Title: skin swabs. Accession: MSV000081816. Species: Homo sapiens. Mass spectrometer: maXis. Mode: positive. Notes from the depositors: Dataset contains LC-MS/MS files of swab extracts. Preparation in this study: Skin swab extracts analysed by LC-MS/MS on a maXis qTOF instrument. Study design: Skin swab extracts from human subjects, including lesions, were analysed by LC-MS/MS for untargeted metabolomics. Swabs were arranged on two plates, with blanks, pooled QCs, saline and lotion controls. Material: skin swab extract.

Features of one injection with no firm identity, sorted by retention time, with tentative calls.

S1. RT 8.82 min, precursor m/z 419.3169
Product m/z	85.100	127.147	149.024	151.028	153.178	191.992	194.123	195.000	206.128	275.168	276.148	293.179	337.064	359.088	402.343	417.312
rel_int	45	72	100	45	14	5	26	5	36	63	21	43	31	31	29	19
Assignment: Best ion formula, uncertain: C26H43O4+.

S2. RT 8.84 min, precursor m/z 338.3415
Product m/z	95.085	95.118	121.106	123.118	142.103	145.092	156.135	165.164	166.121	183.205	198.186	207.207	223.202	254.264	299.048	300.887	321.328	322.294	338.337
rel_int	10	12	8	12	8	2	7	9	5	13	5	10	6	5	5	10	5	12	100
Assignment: Best ion formula, uncertain: C22H44NO+. This scan alone may not settle the call.

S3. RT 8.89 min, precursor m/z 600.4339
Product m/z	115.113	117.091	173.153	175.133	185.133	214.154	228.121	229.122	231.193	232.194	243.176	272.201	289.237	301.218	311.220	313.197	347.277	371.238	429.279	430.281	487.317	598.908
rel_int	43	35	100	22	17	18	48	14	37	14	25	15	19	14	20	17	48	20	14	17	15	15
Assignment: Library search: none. Tentative formulas, best first: C33H63NO6P+ (score 0.09, explains 96%).

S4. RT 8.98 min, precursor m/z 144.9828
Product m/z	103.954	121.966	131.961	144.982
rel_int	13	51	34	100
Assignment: Best ion formula, uncertain: C5H2N2NaS+. This scan alone may not settle the call.

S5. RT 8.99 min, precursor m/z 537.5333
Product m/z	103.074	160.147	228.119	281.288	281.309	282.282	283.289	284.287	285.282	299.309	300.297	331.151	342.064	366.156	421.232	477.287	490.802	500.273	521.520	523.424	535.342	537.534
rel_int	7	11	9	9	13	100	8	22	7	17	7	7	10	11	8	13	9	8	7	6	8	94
annotation	C5H11O2+	-	-	-	-	C18H36NO+	-	-	C18H37O2+	-	-	-	-	-	-	-	-	-	-	-	-	precursor
Assignment: Best ion formula, uncertain: C34H69N2O2+. This scan alone may not settle the call.
Candidates for C34H68N2O2 [M+H]+, with the chance of each: N-[2-(hexadecanoylamino)ethyl]hexadecanamide, CCCCCCCCCCCCCCCC(=O)NCCNC(=O)CCCCCCCCCCCCCCC: 24%; not listed: 76%

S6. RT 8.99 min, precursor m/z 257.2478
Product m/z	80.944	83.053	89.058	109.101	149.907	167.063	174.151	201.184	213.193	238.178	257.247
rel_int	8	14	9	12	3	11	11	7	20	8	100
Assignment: Best ion formula, uncertain: C16H33O2+.

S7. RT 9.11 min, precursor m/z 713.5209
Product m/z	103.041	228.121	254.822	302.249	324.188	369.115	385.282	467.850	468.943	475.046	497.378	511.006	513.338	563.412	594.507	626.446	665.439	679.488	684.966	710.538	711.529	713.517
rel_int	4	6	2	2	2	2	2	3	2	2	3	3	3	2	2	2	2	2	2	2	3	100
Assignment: Best ion formula, uncertain: C38H74NaO10+. Another ion of the same compound would help confirm this.

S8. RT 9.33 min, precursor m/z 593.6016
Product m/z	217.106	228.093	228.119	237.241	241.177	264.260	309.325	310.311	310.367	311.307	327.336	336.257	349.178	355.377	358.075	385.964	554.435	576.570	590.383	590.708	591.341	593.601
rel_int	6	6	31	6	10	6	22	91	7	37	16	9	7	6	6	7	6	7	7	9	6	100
annotation	-	-	-	-	-	-	C20H41N2+	C20H40NO+	-	C19H39N2O+	C20H43N2O+	-	-	-	-	-	-	C38H74NO2+ (loss of NH3)	-	-	-	precursor
Assignment: Best ion formula, uncertain: C38H77N2O2+.
Candidates for C38H76N2O2 [M+H]+, with the chance of each: CCCCCCCCCCCCCCCCCC(=O)NCCNC(=O)CCCCCCCCCCCCCCCCC: 44%; not listed: 56%

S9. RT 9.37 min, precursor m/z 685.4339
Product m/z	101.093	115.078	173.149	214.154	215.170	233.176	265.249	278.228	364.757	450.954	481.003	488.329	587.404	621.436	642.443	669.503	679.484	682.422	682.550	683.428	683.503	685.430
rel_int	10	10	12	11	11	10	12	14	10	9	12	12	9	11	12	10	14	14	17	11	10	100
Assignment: The ion is C42H63NaO4P+. Another ion of the same compound would help confirm this.

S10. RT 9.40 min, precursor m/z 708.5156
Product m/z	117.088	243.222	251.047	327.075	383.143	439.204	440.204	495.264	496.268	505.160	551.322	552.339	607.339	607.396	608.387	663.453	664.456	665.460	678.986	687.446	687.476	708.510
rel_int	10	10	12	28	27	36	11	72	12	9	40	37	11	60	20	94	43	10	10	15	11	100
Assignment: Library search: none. Tentative formulas, best first: C37H75NO9P+ (score 0.27, explains 86%). Neutral losses: C2H7N to 663.453.

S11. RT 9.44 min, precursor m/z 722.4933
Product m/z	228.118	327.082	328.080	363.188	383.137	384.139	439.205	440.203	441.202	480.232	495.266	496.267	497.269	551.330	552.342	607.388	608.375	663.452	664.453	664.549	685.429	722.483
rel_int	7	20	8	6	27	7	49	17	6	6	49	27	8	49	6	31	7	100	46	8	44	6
annotation	-	-	-	-	C22H24O4P+	-	C26H32O4P+	-	-	C28H35NO4P+	C30H40O4P+	-	-	C34H48O4P+	-	C38H56O4P+	-	C42H64O4P+ (loss of C2H5NO)	-	-	-	precursor
Assignment: Best ion formula, uncertain: C44H69NO5P+.

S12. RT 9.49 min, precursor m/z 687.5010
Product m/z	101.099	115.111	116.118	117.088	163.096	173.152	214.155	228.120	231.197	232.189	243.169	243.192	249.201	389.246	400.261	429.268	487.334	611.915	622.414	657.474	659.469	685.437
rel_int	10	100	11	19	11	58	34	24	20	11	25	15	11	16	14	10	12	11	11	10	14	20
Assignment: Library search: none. No formula scored well. Neutral losses: C2H4 to 659.469. Fragments with one fitting formula: 116.118 C5H14N3+.

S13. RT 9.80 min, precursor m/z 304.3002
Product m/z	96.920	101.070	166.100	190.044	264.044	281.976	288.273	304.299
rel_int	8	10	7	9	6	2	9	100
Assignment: Best ion formula, uncertain: C21H38N+. This scan alone may not settle the call.

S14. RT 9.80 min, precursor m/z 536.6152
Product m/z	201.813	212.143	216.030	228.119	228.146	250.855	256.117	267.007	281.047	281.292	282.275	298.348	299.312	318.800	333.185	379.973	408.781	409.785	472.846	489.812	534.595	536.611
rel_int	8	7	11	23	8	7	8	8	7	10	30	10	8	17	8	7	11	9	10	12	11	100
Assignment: Best ion formula, uncertain: C37H78N+. This scan alone may not settle the call.

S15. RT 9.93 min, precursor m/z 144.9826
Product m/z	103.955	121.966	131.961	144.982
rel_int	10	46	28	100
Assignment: Best ion formula, uncertain: C5H2N2NaS+. This scan alone may not settle the call.

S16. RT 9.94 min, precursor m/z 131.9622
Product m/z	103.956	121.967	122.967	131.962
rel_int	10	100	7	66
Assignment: Likely inorganic or metal-containing ion.

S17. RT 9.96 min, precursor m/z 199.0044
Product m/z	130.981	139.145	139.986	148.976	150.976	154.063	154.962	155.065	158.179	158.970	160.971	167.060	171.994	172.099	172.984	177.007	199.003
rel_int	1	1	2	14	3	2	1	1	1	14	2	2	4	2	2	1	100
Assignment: Likely inorganic or metal-containing ion. This scan alone may not settle the call.

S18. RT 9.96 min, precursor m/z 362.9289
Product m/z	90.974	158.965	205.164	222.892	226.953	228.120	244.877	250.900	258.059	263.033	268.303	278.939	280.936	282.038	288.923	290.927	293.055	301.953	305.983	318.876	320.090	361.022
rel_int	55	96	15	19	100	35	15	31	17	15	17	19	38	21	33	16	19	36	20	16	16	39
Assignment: Likely inorganic or metal-containing ion. This scan alone may not settle the call.

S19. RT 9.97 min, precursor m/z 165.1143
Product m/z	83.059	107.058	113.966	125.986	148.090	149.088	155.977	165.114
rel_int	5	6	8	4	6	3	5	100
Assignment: Best ion formula, uncertain: C8H13N4+. This scan alone may not settle the call.

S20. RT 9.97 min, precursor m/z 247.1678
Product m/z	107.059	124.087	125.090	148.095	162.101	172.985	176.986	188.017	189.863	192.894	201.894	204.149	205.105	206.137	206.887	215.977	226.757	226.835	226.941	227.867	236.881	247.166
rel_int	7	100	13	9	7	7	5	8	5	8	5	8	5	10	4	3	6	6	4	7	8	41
annotation	C6H7N2+	C6H10N3+	-	-	C9H12N3+ (loss of C3H7N3)	-	-	-	-	-	-	-	-	-	-	-	-	-	-	-	-	precursor
Assignment: The ion is C12H19N6+. This scan alone may not settle the call.

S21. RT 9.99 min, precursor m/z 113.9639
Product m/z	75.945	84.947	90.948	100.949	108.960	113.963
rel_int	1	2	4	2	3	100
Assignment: Likely inorganic or metal-containing ion. This scan alone may not settle the call.

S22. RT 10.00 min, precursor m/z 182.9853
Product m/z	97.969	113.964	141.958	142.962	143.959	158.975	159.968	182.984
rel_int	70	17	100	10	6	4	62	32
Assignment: Likely inorganic or metal-containing ion.
